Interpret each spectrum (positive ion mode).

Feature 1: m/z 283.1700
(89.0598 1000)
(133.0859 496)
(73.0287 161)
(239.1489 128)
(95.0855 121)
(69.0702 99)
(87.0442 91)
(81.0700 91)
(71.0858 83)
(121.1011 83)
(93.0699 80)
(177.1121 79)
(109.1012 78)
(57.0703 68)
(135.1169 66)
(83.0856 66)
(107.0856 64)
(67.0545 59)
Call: Small ions: 121.1011 C9H13+, 95.0855 C7H11+, 89.0598 C4H9O2+, 87.0442 C4H7O2+, 81.0700 C6H9+, 73.0287 C3H5O2+, 71.0858 C5H11+, 69.0702 C5H9+. Possible markers: 89.0598 (polyethylene glycol unit). No formula scored well. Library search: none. It comes off at 4.0 min.

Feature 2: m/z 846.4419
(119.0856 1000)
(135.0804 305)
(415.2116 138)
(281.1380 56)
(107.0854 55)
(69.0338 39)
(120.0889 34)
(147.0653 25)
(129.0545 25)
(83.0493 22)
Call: Ion formula probably C48H64NO12+. Another ion of the same compound would help confirm this. Confidence 0.70. It comes off at 3.9 min.

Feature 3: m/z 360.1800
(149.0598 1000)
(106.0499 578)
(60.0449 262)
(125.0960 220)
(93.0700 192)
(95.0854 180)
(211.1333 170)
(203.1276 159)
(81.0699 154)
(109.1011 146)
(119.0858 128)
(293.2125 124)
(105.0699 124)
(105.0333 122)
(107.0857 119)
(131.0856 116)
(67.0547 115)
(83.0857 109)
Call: Ion formula probably C20H26NO5+. A better scan would help confirm this. Confidence 0.76. It comes off at 4.0 min.

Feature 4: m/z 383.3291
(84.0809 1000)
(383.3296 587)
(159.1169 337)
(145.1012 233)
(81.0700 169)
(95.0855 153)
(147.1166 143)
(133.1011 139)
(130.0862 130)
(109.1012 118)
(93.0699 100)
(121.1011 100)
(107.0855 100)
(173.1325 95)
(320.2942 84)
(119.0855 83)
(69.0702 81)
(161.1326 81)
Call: Small ions: 159.1169 C12H15+, 147.1166 C11H15+, 145.1012 C11H13+, 133.1011 C10H13+, 109.1012 C8H13+, 95.0855 C7H11+, 84.0809 C5H10N+, 81.0700 C6H9+. Possible markers: 84.0809 (lysine or pipecolate immonium). No formula scored well. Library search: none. It comes off at 3.9 min.

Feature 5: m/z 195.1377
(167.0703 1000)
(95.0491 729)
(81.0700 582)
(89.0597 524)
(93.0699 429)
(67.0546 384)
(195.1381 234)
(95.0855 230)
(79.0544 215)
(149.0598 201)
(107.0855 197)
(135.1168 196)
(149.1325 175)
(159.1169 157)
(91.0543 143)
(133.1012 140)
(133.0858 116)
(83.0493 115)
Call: Neutral losses: 2 H2O to 159.1169, CH2O2 to 149.1325, C2H4O2 to 135.1168. Fragments: 95.0855 C7H11+, 95.0491 C6H7O+, 93.0699 C7H9+, 81.0700 C6H9+, 79.0544 C6H7+, 67.0546 C5H7+. Composition C12H19O2+; not identified further. Confidence 1.00. It comes off at 3.9 min.

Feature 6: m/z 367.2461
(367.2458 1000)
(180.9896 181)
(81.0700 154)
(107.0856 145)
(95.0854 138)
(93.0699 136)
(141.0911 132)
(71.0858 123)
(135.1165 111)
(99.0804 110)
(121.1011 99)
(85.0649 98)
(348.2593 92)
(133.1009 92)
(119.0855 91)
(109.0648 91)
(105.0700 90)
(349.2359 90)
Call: Neutral losses: H2O to 349.2359. Ion formula probably C21H35O5+. A better scan would help confirm this. Confidence 0.75. It comes off at 4.0 min.

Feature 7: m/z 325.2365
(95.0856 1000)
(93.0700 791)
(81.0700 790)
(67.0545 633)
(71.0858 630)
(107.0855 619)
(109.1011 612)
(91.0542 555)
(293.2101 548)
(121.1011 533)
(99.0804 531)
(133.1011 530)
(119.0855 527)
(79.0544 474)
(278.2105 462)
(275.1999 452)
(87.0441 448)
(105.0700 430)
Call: Neutral losses: CH4O to 293.2101. A weak lead: FA 18:3;O2 methyl ester, C19H32O4, [M+H]+. Confidence 0.55. It comes off at 3.9 min.

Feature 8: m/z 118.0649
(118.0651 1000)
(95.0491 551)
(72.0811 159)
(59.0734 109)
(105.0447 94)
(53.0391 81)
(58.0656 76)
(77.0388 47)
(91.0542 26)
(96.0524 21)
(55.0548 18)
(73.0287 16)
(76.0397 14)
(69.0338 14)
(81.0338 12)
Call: Composition C8H8N+; not identified further. It comes off at 4.0 min.

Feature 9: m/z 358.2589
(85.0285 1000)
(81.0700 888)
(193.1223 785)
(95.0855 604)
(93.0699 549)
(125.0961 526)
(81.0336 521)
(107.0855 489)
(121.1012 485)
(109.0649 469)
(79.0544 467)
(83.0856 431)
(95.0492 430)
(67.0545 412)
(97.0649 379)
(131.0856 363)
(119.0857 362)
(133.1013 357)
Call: Ion formula probably C19H36NO5+. Confidence 0.83. It comes off at 3.9 min.

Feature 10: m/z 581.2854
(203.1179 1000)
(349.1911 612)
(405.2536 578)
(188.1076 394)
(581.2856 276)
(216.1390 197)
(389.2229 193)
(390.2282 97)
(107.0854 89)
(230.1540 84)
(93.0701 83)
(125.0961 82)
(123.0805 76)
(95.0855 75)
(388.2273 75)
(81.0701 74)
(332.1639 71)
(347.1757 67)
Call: Neutral losses: C6H8O6 to 405.2536. Small ions: 107.0854 C8H11+, 95.0855 C7H11+, 93.0701 C7H9+, 81.0701 C6H9+. No formula scored well. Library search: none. It comes off at 4.0 min.

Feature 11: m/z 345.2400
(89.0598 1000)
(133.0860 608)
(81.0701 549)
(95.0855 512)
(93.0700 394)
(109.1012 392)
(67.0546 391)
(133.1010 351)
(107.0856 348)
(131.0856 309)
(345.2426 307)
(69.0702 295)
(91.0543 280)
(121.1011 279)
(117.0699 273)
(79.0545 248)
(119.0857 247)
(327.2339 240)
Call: Ion formula probably C22H33O3+. A better scan would help confirm this. Confidence 0.76. It comes off at 4.0 min.

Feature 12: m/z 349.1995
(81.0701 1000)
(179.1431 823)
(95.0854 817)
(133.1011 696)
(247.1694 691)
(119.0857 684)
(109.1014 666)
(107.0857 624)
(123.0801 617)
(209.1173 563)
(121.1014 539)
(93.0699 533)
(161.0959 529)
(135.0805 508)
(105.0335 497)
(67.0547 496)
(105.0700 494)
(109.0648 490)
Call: Tentative formulas, best first: C20H29O5+ (score 0.77, explains 100%). If C20H29O5+: fragments: 179.1431 C12H19O+, 133.1011 C10H13+, 95.0854 C7H11+, 81.0701 C6H9+. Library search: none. It comes off at 4.0 min.

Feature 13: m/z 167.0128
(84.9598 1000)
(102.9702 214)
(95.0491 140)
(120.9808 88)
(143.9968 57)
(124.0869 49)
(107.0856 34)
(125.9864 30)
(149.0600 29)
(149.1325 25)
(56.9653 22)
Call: Reads as inorganic or metal-containing ion. Confidence 0.80. It comes off at 3.9 min.

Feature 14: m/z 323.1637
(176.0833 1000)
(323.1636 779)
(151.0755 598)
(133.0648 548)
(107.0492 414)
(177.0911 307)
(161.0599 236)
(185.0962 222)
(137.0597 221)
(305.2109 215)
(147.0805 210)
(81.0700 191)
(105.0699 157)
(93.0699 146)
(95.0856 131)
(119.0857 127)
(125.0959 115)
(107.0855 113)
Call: Tentative formulas, best first: C21H23O3+ (score 0.81, explains 95%). If C21H23O3+: fragment formulas: 151.0755 C9H11O2+, 133.0648 C9H9O+. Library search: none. It comes off at 4.0 min.

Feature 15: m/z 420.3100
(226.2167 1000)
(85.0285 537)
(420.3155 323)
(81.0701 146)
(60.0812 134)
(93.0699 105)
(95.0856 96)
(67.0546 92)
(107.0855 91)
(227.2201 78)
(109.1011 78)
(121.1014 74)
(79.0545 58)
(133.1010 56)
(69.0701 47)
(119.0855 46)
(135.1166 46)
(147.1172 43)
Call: Likely the lipid CAR 18:4 (C25H41NO4, [M+H]+). Confidence 0.70. It comes off at 4.0 min.

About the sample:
Source given for the study: environmental samples
Instrument: Q Exactive
Preparation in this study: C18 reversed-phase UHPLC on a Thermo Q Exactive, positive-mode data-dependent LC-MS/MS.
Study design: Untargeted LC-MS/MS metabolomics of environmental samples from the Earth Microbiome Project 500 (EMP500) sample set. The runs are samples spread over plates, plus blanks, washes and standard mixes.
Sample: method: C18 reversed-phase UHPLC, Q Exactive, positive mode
Data set: EMP 500 Metabolomics
